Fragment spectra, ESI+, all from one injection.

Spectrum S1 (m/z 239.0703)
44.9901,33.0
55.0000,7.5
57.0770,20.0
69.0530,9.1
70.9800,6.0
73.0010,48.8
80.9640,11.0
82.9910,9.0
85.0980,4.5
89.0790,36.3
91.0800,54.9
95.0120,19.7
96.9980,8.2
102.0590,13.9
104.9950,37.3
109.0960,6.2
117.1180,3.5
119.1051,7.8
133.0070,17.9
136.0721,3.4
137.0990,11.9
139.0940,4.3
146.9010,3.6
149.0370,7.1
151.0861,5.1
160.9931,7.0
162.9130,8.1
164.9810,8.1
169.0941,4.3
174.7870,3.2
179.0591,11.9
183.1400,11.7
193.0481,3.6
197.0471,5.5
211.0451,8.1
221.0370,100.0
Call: No annotation. Observed at 2783 s.

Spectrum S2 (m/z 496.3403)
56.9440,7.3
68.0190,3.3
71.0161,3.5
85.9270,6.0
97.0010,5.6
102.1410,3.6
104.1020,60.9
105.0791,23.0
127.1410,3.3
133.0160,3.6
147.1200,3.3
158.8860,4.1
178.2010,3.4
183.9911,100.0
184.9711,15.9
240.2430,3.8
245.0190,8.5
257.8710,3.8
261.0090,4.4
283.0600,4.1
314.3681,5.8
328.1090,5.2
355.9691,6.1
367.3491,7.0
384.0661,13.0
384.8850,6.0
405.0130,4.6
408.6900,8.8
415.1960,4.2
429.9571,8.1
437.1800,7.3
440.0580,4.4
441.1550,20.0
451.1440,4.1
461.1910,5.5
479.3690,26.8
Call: Tentative composition C24H51NO7P+. Observed at 2783 s.

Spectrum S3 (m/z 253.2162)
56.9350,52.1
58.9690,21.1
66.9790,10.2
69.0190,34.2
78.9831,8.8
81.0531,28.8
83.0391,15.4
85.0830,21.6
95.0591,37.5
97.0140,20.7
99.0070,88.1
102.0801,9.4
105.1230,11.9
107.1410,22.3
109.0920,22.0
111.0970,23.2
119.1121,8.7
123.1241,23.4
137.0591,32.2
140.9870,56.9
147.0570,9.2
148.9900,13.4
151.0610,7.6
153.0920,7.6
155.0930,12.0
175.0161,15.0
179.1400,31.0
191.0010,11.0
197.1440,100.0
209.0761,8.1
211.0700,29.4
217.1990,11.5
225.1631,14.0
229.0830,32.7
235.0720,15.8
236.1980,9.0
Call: Unknown. Observed at 2784 s.

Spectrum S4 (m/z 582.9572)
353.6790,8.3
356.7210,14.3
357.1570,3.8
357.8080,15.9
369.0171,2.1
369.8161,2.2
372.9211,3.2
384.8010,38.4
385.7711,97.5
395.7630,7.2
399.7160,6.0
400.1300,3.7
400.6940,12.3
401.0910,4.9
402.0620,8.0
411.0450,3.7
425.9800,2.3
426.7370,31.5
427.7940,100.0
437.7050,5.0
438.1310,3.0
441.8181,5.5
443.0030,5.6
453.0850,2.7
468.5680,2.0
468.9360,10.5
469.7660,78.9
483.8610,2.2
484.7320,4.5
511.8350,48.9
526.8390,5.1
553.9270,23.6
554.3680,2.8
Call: Reads as inorganic or metal-containing ion. (p = 0.65). Observed at 2785 s.

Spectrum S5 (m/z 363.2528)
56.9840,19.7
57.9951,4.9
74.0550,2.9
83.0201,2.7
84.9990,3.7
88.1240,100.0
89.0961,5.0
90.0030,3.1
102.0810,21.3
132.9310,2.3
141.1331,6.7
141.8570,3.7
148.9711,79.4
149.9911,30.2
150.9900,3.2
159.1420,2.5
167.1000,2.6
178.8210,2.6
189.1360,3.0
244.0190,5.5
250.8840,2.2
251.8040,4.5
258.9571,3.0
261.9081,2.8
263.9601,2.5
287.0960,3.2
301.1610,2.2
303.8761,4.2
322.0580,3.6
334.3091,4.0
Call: Tentative composition C22H35O4+. A better scan would help confirm this. Some main peaks are unassigned, so the spectrum may be mixed. Observed at 2784 s.

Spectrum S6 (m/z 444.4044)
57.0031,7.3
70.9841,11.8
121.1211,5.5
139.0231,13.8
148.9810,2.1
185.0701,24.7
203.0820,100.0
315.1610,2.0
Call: Composition C26H54NO4+; not identified further. A better scan would help confirm this. Some main peaks are unassigned, so the spectrum may be mixed. Observed at 2785 s.

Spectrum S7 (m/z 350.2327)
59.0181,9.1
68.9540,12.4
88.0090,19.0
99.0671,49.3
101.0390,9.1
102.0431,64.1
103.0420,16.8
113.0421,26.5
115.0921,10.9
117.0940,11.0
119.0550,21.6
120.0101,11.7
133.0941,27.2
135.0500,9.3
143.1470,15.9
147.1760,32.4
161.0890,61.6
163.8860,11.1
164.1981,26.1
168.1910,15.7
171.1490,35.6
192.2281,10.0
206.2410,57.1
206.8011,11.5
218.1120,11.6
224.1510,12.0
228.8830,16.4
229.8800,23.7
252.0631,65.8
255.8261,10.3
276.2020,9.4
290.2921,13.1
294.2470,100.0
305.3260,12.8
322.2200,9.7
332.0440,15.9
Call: Tentative composition C20H32NO4+. Some main peaks are unassigned, so the spectrum may be mixed. Observed at 2783 s.

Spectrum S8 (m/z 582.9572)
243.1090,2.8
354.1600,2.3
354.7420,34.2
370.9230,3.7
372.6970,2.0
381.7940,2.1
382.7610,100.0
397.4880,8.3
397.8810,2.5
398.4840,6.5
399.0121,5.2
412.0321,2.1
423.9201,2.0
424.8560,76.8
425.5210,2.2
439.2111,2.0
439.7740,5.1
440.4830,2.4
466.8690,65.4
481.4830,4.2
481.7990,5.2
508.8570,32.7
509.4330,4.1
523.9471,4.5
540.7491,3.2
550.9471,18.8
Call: Reads as inorganic or metal-containing ion. (p = 0.65). Observed at 2784 s.

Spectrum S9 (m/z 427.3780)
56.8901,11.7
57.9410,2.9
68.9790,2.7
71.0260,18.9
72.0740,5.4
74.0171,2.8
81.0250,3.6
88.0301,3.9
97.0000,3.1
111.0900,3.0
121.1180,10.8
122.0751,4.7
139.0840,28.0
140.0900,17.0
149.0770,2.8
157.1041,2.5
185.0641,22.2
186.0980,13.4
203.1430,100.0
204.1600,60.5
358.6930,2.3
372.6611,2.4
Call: Composition C26H51O4+; not identified further. A better scan would help confirm this. Some main peaks are unassigned, so the spectrum may be mixed. Observed at 2784 s.

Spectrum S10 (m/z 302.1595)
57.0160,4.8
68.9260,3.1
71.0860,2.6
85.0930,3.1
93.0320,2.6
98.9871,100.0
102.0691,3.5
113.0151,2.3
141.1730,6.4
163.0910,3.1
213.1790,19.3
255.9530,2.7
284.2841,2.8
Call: Composition C14H24NO6+; not identified further. A better scan would help confirm this. Some main peaks are unassigned, so the spectrum may be mixed. Observed at 2784 s.

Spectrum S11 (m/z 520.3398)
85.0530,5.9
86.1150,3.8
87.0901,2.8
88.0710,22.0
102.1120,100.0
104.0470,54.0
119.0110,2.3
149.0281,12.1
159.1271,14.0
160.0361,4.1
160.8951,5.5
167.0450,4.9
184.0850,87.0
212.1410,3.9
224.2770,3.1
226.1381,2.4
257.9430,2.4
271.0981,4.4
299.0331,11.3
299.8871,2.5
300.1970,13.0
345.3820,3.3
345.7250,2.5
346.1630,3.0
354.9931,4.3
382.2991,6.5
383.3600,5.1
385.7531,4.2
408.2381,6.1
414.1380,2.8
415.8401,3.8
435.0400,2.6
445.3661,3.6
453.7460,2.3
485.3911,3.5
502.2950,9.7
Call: Tentative composition C26H51NO7P+. A better scan would help confirm this. Observed at 2785 s.

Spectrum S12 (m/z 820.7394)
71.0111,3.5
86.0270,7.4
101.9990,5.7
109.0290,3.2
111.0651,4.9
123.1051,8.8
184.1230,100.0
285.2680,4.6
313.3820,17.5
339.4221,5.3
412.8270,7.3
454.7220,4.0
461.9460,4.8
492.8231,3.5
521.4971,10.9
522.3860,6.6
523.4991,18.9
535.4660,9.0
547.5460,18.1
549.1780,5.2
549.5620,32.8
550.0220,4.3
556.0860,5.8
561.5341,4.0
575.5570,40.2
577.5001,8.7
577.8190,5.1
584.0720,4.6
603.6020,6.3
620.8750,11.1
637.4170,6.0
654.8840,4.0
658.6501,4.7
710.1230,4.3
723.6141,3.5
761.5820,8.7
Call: Tentative composition C51H98NO6+. Observed at 2785 s.

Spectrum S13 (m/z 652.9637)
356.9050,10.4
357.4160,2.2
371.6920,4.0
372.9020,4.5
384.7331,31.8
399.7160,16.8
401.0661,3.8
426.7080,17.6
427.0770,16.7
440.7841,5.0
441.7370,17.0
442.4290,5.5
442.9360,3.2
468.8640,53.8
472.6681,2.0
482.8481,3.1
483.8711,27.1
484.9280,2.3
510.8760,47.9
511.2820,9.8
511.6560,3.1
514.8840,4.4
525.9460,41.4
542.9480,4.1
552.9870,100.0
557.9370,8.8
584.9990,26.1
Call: Reads as inorganic or metal-containing ion. (p = 0.65). Observed at 2785 s.

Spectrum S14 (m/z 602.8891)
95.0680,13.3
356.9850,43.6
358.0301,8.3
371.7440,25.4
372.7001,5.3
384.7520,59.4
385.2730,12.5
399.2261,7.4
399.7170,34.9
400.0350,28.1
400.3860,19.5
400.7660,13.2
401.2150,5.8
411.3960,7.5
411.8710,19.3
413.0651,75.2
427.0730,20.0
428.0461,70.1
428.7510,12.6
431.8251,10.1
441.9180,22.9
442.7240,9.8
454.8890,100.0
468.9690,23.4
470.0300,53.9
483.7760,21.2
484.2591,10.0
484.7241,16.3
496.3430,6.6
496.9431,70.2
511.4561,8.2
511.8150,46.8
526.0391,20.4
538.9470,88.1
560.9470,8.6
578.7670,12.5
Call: Reads as inorganic or metal-containing ion. (p = 0.65). Observed at 2785 s.

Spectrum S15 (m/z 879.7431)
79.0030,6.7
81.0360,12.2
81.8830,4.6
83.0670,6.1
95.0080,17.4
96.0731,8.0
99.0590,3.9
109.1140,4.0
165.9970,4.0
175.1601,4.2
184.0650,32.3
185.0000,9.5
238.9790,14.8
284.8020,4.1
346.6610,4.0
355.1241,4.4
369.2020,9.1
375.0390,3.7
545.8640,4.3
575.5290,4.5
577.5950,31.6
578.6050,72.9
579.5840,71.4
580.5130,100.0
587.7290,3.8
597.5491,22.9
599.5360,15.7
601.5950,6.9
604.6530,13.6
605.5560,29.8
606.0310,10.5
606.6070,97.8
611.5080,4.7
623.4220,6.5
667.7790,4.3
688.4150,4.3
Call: Tentative composition C57H99O6+. Observed at 2784 s.

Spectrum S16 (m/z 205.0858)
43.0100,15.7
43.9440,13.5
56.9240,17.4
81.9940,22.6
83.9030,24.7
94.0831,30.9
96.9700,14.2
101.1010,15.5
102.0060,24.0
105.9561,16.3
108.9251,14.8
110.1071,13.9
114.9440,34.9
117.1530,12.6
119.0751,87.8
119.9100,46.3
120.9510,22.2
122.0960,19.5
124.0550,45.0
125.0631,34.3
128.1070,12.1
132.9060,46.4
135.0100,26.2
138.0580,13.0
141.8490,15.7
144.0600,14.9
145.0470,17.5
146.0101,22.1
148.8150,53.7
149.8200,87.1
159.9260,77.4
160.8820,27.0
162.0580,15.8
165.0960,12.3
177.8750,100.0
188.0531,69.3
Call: Unassigned. Observed at 2784 s.

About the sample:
Sample origin: Homo sapiens
Mass spectrometer: Orbitrap Eclipse
Sample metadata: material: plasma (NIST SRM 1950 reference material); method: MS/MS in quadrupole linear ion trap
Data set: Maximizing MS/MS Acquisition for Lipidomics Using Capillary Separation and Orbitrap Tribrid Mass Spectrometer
Keywords: lipidomics, nanoLC, tribrid instrument
